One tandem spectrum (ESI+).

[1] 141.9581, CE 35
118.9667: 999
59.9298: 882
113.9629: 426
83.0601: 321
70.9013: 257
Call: Reads as inorganic or metal-containing ion. The spectrum may be mixed. Retention time: 7.7 min.

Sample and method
Sample origin: Homo sapiens
Mass spectrometer: Obitrap ID-X Tribrid
Run details: time: 2-10 days (fresh, pre-placement); decomposition stage: Fresh; method: HILIC, positive ESI, metabolomics; clinical group: deceased body donor; material: tibial bone
Study: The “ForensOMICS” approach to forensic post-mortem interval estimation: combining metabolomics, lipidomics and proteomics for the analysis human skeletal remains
